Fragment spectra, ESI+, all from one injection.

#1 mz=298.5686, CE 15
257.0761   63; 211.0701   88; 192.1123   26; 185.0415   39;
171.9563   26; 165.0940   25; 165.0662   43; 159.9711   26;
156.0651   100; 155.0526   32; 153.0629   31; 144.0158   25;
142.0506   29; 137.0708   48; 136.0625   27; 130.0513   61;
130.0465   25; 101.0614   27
Unknown. Eluted at 1.8 min.

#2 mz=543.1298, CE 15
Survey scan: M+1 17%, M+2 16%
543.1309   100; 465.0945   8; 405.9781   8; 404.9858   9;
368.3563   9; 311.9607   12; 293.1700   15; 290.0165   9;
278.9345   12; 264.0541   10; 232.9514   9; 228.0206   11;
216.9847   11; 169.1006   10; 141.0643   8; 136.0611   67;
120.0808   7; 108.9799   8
Fragments with one fitting formula: 169.1006 C13H13+, 120.0808 C8H10N+. Eluted at 1.4 min.

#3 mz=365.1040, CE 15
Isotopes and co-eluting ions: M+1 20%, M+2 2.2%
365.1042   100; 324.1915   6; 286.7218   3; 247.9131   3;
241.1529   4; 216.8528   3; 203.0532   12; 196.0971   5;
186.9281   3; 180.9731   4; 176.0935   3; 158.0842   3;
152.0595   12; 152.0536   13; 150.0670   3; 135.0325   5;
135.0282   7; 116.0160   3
Mass differences fit C6H10O5 to 203.0532. Eluted at 1.7 min.

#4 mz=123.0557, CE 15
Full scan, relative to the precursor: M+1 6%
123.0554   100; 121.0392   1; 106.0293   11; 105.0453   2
Likely formula C6H6N2O ([M+H]+, ion C6H7N2O+). Eluted at 1.9 min.
Assigned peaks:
m/z 105.0453 C6H5N2+
m/z 106.0293 C6H4NO+
m/z 123.0554 precursor

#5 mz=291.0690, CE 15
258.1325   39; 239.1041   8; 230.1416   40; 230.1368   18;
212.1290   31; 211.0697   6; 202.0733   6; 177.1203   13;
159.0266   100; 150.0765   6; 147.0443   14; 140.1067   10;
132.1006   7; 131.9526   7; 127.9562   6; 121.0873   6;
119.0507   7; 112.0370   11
Ion formula C10H12N4NaO5+; adduct and structure open. This scan alone may not settle the call. Some main peaks are unassigned, so the spectrum may be mixed. Eluted at 2.4 min.

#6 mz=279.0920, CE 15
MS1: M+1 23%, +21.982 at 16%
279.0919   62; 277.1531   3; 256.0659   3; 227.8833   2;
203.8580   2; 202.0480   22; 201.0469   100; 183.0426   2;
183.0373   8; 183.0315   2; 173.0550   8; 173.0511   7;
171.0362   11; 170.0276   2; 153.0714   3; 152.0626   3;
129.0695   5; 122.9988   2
[M+H]+ of C18H15OP; best candidate, uncertain: Triphenylphosphine oxide, O=P(c1ccccc1)(c1ccccc1)c1ccccc1. Likely class: Benzene and substituted derivatives. This scan alone may not settle the call. Eluted at 0.6 min.
Assigned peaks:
m/z 201.0469 C12H10OP+
m/z 279.0919 precursor
Possible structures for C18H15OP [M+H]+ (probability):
Triphenylphosphine oxide, O=P(c1ccccc1)(c1ccccc1)c1ccccc1, p=69%
none of these, p=31%

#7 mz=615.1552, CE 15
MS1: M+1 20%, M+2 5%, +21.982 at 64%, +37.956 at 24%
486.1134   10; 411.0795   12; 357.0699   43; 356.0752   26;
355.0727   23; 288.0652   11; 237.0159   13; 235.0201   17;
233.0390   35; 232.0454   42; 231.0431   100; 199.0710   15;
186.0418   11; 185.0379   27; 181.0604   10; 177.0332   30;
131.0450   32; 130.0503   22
Mass differences fit C5H7NO3 to 486.1134. Fragments with one fitting formula: 130.0503 C5H8NO3+. Eluted at 1.7 min.

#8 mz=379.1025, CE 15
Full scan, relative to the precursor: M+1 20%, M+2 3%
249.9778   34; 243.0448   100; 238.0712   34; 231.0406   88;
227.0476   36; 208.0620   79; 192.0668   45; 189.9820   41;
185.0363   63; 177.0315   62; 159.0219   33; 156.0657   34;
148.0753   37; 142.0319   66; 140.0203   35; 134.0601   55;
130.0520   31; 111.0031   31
Reads as multiply charged ion. This ion alone may not settle the call. Eluted at 2.6 min.

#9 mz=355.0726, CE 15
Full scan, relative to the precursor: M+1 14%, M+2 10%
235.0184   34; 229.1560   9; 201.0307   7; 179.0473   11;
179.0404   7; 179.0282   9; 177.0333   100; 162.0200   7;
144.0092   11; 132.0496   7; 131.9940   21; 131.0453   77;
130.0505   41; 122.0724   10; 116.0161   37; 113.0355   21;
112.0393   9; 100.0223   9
[M+H]+ of C10H18N4O6S2; a weak lead is Cys-Gly disulfide, NC(CSSCC(N)C(=O)NCC(=O)O)C(=O)NCC(=O)O or something close to it. Eluted at 1.7 min.
Assigned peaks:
m/z 100.0223 C4H6NS+
m/z 112.0393 C5H6NO2+
m/z 113.0355 C4H5N2O2+
m/z 116.0161 C4H6NOS+
m/z 122.0724 C8H10O+•
m/z 130.0505 C5H8NO3+
m/z 131.0453 C4H7N2O3+
m/z 131.9940 C4H6NS2+
m/z 177.0333 C5H9N2O3S+
m/z 179.0282 C8H7N2OS+
Possible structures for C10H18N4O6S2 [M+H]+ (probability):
Cys-Gly disulfide, NC(CSSCC(N)C(=O)NCC(=O)O)C(=O)NCC(=O)O, p=36%
none of these, p=64%

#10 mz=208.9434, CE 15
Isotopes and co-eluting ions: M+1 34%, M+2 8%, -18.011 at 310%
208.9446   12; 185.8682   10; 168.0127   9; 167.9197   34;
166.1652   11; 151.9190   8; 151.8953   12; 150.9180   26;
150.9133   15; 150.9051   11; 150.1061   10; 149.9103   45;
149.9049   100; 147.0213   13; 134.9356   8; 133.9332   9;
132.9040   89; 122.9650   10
Reads as inorganic or metal-containing ion. This scan alone may not settle the call. Eluted at 0.1 min.

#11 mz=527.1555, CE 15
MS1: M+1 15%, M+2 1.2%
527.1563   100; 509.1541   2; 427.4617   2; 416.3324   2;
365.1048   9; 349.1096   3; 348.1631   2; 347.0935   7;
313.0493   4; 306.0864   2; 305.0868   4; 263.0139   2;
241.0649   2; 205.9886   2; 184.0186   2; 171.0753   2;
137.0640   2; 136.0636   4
Tentative composition C18H32NaO16+. This scan alone may not settle the call. Eluted at 2.8 min.

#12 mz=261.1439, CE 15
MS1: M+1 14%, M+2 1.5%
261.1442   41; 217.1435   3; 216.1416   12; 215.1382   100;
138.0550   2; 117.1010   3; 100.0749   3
Likely formula C11H20N2O5 ([M+H]+, ion C11H21N2O5+). Likely class: Carboxylic acids and derivatives. Eluted at 1.6 min.
Assigned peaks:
m/z 215.1382 C10H19N2O3+
m/z 261.1442 precursor

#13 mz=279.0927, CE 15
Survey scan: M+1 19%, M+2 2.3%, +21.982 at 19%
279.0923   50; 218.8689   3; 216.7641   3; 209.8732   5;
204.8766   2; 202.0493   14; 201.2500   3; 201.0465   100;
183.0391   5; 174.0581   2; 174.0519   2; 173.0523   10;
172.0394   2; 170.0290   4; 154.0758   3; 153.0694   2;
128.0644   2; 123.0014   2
[M+H]+ of C18H15OP; best candidate, uncertain: Triphenylphosphine oxide, O=P(c1ccccc1)(c1ccccc1)c1ccccc1. Likely class: Benzene and substituted derivatives. This scan alone may not settle the call. Eluted at 0.3 min.
Assigned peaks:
m/z 201.0465 C12H10OP+
m/z 279.0923 precursor
Possible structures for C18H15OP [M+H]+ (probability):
Triphenylphosphine oxide, O=P(c1ccccc1)(c1ccccc1)c1ccccc1, p=52%
none of these, p=48%

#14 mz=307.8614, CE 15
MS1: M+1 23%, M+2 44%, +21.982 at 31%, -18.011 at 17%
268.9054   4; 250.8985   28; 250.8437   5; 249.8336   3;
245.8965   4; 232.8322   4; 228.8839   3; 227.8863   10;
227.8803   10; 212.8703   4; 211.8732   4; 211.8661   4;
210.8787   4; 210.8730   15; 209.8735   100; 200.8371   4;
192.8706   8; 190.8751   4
Reads as inorganic or metal-containing ion. Eluted at 0.5 min.

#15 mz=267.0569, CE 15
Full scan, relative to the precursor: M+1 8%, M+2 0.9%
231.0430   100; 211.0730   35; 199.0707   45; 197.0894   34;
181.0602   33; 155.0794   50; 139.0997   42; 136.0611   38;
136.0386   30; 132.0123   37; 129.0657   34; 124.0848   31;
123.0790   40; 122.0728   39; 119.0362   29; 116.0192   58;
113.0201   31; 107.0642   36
Fragments with one fitting formula: 129.0657 C5H9N2O2+. Eluted at 1.8 min.

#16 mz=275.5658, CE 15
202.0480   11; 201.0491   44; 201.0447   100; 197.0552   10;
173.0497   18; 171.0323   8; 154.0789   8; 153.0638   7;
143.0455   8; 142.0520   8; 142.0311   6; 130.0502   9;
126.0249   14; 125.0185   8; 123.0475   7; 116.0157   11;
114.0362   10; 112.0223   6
Reads as multiply charged ion. This ion alone may not settle the call. Eluted at 1.9 min.

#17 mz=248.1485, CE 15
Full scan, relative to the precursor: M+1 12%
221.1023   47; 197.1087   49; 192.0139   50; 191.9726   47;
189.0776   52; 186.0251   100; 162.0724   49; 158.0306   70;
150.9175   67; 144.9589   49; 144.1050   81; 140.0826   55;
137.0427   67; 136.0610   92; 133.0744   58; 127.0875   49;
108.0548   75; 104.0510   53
Fragments with one fitting formula: 127.0875 C6H11N2O+. Eluted at 1.5 min.

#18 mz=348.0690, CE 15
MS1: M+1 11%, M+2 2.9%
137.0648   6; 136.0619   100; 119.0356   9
[M+H]+ of C10H14N5O7P; probably adenosine 5'-monophosphate, Nc1ncnc2c1ncn2C1OC(COP(=O)(O)O)C(O)C1O or a near isomer. Eluted at 1.0 min.
Assigned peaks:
m/z 119.0356 C5H3N4+
m/z 136.0619 C5H6N5+
Possible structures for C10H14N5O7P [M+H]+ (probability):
adenosine 5'-monophosphate, Nc1ncnc2c1ncn2C1OC(COP(=O)(O)O)C(O)C1O, p=29%
3'-AMP, Nc1ncnc2c1ncn2C1OC(CO)C(OP(=O)(O)O)C1O, p=5%
2'-Adenylic acid, Nc1ncnc2c1ncn2C1OC(CO)C(O)C1OP(=O)(O)O, p=4%
none of these, p=62%

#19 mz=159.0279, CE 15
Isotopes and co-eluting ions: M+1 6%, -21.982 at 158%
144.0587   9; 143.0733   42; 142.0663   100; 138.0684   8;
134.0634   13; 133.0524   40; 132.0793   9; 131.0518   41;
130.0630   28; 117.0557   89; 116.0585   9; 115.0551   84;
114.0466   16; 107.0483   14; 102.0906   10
Tentative composition C6H7O5+. This scan alone may not settle the call. Some main peaks are unassigned, so the spectrum may be mixed. Eluted at 2.6 min.

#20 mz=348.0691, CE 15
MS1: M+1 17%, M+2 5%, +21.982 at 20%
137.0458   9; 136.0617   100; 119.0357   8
[M+H]+ of C10H14N5O7P; probably adenosine 5'-monophosphate, Nc1ncnc2c1ncn2C1OC(COP(=O)(O)O)C(O)C1O or a near isomer. Eluted at 1.6 min.
Assigned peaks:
m/z 119.0357 C5H3N4+
m/z 136.0617 C5H6N5+
m/z 137.0458 C5H5N4O+
Possible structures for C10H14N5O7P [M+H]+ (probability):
adenosine 5'-monophosphate, Nc1ncnc2c1ncn2C1OC(COP(=O)(O)O)C(O)C1O, p=28%
3'-AMP, Nc1ncnc2c1ncn2C1OC(CO)C(OP(=O)(O)O)C1O, p=5%
2'-Adenylic acid, Nc1ncnc2c1ncn2C1OC(CO)C(O)C1OP(=O)(O)O, p=4%
none of these, p=63%

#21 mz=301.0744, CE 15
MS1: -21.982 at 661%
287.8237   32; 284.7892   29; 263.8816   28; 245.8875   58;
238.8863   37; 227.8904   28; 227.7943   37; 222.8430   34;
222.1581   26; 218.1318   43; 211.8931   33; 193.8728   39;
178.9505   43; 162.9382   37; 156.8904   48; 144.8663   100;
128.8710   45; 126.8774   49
Tentative composition C18H15NaOP+. This ion alone may not settle the call. Some main peaks are unassigned, so the spectrum may be mixed. Eluted at 0.5 min.

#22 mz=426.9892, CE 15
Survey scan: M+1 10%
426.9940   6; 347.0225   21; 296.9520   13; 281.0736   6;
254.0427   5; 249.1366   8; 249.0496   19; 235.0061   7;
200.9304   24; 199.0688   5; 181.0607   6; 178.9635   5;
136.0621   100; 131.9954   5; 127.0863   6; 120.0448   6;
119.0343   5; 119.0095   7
Tentative composition C9H14N2NaO12P2+. Eluted at 1.7 min.

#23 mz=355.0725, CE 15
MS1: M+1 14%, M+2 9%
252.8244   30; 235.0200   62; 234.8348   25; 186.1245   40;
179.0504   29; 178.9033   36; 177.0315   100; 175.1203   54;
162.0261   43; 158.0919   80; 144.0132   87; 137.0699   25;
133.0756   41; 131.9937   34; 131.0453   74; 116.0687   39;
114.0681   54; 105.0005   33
Tentative composition C10H19N4O6S2+. Eluted at 2.3 min.
Assigned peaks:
m/z 105.0005 C3H5O2S+
m/z 131.0453 C4H7N2O3+
m/z 133.0756 C8H9N2+
m/z 158.0919 C6H12N3O2+
m/z 179.0504 C8H9N3S+•
m/z 186.1245 C8H16N3O2+
m/z 235.0200 C7H11N2O3S2+

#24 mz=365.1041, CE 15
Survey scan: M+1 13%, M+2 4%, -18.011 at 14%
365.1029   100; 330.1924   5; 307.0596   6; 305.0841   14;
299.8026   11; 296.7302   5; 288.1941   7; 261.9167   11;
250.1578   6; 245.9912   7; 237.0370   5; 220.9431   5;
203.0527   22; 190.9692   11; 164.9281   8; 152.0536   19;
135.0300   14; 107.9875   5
Mass differences fit C2H4O2 to 305.0841, C6H10O5 to 203.0527. Eluted at 2.5 min.

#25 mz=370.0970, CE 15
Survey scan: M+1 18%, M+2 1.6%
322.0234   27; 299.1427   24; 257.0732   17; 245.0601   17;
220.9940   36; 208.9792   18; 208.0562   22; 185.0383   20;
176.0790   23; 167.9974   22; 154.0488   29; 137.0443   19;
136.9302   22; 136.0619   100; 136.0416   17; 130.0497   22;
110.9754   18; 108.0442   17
Reads as multiply charged ion. This ion alone may not settle the call. Eluted at 2.4 min.

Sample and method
Instrument: Waters SYNAPT G2-S
